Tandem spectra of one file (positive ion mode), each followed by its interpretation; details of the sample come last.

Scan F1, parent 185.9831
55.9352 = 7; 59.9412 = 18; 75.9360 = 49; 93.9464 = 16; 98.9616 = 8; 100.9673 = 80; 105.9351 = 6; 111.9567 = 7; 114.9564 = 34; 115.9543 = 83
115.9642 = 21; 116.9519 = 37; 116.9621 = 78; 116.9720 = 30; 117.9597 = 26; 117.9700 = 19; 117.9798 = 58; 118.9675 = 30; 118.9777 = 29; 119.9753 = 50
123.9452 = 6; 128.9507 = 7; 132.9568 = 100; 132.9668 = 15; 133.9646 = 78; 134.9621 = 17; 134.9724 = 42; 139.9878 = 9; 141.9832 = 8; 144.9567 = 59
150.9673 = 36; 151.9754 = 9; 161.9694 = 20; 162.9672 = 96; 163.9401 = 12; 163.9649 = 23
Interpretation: Likely inorganic or metal-containing ion. Estimated probability 0.80. tR 14 s.

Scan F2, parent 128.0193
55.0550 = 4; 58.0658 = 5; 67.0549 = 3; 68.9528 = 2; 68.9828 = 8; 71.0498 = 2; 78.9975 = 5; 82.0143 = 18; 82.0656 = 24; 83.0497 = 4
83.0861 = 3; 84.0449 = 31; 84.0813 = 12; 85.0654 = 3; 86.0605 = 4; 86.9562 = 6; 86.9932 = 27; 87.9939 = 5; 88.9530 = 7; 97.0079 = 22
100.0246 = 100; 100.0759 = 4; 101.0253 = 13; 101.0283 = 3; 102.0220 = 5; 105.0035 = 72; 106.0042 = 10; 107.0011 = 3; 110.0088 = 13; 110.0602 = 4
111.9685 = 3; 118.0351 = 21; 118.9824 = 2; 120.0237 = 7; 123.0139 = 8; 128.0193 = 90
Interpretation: Probably not a sample metabolite as such: magnesium adduct ion, MgC3H6NO3+. Estimated probability 0.79. tR 15 s.

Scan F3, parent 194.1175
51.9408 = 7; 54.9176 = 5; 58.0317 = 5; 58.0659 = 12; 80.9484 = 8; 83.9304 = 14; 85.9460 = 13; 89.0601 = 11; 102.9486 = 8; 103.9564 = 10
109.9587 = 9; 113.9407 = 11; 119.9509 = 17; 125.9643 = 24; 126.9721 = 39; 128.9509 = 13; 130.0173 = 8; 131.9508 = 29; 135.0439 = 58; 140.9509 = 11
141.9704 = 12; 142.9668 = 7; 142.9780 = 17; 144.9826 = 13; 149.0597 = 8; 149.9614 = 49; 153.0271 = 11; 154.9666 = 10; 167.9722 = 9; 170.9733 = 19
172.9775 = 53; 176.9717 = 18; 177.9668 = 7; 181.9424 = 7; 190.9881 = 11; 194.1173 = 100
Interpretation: Best ion formula, uncertain: C11H16NO2+. This scan alone may not settle the call. Much of the strong signal is not assigned to this ion. tR 11 s.

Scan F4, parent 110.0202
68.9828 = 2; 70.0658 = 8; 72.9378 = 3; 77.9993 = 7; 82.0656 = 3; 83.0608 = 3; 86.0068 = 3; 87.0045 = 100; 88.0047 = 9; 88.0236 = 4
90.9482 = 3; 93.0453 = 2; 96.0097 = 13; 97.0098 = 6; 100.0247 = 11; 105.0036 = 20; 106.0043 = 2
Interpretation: Probably not a sample metabolite as such: magnesium adduct ion, MgC2H4N3O+. Estimated probability 0.91. tR 8 s.

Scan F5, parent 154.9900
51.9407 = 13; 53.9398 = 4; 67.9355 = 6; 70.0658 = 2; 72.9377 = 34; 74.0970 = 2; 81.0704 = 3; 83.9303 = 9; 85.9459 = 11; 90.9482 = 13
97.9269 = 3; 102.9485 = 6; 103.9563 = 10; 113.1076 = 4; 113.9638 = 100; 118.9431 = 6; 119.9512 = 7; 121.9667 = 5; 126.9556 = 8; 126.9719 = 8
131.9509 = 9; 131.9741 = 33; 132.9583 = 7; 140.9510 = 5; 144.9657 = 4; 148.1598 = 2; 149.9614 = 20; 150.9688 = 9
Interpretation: Likely inorganic or metal-containing ion. Estimated probability 0.80. tR 9 s.

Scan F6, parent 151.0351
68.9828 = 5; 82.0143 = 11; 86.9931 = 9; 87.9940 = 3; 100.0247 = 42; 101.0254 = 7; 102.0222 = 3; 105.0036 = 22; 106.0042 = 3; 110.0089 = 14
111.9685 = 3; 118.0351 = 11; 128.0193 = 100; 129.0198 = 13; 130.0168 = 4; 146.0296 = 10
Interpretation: Probably not a sample metabolite as such: magnesium adduct ion, MgC5H7N2O2+. Estimated probability 0.79. tR 7 s.

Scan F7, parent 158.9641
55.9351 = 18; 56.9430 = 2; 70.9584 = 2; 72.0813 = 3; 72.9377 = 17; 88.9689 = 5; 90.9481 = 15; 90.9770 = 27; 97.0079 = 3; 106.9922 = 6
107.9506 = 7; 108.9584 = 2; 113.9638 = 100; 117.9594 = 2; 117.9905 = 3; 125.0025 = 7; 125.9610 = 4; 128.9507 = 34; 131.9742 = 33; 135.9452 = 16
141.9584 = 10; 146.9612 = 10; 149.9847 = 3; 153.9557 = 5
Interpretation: Likely inorganic or metal-containing ion. Estimated probability 0.80. tR 14 s.

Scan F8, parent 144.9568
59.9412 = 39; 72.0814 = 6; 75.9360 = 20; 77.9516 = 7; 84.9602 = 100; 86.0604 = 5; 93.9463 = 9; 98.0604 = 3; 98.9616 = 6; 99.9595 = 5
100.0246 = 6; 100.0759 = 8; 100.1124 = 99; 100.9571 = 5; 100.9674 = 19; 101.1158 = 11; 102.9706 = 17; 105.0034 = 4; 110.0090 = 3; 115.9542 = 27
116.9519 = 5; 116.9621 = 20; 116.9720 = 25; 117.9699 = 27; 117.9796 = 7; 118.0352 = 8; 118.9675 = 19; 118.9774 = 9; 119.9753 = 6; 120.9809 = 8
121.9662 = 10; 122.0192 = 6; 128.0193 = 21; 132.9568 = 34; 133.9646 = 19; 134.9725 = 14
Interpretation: Likely inorganic or metal-containing ion. Estimated probability 0.80. tR 14 s.

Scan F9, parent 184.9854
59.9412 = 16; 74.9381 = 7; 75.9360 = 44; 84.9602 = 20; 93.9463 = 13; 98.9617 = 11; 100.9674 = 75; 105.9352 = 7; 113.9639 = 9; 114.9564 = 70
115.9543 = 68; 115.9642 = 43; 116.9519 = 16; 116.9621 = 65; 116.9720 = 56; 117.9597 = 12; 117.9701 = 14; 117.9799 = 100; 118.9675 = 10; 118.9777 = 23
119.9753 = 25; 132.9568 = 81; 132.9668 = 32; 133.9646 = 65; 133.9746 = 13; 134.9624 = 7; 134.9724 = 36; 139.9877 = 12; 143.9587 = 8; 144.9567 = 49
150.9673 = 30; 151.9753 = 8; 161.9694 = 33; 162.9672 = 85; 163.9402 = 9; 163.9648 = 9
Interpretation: Likely inorganic or metal-containing ion. Estimated probability 0.80. tR 14 s.

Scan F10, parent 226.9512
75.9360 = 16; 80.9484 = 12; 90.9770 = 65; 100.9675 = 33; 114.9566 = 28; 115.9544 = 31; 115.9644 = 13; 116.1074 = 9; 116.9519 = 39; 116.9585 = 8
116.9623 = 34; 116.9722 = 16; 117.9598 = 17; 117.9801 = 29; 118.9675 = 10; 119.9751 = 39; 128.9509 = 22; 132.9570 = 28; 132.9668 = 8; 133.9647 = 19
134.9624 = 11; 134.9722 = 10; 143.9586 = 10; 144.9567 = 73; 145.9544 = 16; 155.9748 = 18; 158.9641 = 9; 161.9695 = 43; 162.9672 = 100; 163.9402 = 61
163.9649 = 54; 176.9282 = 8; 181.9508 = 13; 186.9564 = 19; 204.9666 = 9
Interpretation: Likely inorganic or metal-containing ion. Estimated probability 0.80. tR 12 s.

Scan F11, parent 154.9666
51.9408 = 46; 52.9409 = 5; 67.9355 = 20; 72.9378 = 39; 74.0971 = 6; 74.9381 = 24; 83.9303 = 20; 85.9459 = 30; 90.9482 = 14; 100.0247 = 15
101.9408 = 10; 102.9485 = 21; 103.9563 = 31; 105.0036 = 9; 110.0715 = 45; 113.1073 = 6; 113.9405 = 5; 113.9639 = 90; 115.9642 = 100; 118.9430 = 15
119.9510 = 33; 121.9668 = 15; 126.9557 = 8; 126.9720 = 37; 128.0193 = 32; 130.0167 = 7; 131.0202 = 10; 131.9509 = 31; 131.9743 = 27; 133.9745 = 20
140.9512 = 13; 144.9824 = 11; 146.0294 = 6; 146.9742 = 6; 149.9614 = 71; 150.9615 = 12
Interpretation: Likely inorganic or metal-containing ion. Estimated probability 0.80. tR 13 s.

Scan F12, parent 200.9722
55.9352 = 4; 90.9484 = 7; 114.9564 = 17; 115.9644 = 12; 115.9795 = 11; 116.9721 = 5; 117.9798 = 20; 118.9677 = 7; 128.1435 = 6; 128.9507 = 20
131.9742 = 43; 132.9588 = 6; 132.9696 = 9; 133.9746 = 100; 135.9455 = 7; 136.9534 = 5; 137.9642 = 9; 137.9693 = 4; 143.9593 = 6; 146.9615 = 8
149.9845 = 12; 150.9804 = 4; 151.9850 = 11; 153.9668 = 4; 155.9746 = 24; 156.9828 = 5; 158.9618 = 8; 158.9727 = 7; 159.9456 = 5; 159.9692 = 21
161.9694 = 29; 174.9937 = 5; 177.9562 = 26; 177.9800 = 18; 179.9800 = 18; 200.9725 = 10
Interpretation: Likely inorganic or metal-containing ion. Estimated probability 0.80. tR 12 s.

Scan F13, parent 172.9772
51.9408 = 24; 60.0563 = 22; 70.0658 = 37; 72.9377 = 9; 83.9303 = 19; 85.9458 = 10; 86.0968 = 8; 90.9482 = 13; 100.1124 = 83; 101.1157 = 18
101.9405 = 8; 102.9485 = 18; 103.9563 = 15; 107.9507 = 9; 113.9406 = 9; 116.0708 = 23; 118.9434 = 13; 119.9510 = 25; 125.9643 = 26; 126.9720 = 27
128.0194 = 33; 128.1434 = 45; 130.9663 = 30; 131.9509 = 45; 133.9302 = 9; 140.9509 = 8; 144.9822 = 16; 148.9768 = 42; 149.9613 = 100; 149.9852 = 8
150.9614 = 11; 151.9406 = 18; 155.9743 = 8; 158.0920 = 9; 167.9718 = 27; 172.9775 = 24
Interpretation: Likely inorganic or metal-containing ion. Estimated probability 0.80. tR 13 s.

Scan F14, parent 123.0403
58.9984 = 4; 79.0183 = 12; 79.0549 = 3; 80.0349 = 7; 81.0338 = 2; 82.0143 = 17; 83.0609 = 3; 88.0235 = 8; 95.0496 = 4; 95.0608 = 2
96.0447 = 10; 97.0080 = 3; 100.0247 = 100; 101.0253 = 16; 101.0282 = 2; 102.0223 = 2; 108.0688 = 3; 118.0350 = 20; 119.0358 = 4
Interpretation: Probably not a sample metabolite as such: magnesium adduct ion, MgC4H7N2O+. Estimated probability 0.92. tR 13 s.

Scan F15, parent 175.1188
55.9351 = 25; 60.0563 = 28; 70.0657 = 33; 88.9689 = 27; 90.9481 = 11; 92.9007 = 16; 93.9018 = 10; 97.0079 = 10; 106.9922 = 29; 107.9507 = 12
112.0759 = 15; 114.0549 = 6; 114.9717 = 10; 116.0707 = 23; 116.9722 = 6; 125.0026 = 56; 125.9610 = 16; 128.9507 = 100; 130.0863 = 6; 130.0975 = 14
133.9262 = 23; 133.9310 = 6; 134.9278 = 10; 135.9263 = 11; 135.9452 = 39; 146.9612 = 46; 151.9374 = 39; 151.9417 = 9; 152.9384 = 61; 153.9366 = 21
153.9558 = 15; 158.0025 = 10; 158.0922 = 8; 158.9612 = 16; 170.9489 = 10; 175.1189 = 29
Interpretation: Best ion formula, uncertain: C6H15N4O2+. Much of the strong signal is not assigned to this ion. tR 15 s.

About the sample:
Mass spectrometer: Q Exactive
Run details: run type: blank
Data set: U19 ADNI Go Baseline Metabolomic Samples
